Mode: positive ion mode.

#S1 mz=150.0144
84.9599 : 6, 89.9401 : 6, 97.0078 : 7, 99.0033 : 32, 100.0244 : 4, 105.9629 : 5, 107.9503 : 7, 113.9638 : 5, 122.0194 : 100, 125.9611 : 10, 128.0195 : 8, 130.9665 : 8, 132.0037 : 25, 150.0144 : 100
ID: Mass differences fit H2O to 132.0037, CO to 122.0194. RT 8.5 min.

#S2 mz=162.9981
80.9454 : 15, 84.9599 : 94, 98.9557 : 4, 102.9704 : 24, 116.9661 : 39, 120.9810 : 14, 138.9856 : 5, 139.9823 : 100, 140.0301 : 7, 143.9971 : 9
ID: Likely inorganic or metal-containing ion. This scan alone may not settle the call. Confidence 0.78. RT 8.4 min.

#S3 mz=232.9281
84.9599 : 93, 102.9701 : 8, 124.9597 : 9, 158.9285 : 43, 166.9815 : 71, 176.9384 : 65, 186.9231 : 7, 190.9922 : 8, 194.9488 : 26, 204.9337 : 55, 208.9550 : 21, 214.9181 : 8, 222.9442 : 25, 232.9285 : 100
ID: Likely inorganic or metal-containing ion. Confidence 0.80. RT 8.4 min.

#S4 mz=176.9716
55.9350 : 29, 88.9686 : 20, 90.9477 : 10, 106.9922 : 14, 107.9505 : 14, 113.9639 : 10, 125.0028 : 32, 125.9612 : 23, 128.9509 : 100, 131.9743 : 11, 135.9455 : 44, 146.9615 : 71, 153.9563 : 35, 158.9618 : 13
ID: Likely inorganic or metal-containing ion. Confidence 0.80. RT 8.4 min.

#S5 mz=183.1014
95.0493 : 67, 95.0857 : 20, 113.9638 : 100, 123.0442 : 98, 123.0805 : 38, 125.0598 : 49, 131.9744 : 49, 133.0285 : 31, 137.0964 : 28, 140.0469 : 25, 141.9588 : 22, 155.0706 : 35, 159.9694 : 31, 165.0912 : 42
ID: Ion C10H15O3+, likely [M+H]+ of C10H14O3; structure open. Confidence 0.81. RT 8.5 min.
Peak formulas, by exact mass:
95.0493 C6H7O+
95.0857 C7H11+
123.0442 C7H7O2+
125.0598 C7H9O2+
137.0964 C9H13O+
140.0469 C7H8O3+•
155.0706 C8H11O3+
165.0912 C10H13O2+

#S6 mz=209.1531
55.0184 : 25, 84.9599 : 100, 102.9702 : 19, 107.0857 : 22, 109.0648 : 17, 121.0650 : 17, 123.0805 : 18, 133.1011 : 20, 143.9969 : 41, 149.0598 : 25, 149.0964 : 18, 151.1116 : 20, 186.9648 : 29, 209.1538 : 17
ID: Ion C13H21O2+, likely [M+H]+ of C13H20O2; structure open. RT 8.5 min.

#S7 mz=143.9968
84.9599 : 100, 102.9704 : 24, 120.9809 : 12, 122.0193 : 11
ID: Likely inorganic or metal-containing ion. Confidence 0.80. RT 8.5 min.

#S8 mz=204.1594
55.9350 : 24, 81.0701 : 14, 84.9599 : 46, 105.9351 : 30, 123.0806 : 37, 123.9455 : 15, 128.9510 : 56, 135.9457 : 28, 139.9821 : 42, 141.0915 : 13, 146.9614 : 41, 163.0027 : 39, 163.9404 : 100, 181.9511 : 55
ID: Best ion formula, uncertain: C10H22NO3+. Some main peaks are unassigned, so the spectrum may be mixed. RT 8.4 min.

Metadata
Organism: Homo sapiens
MS platform: Q Exactive
Extract: ethanol-water (9:1)
Method: C18 positive ESI, Q Exactive
Clinical group: healthy
Material: anal region
Dataset: Amerindians UrbanizationGradient
MassIVE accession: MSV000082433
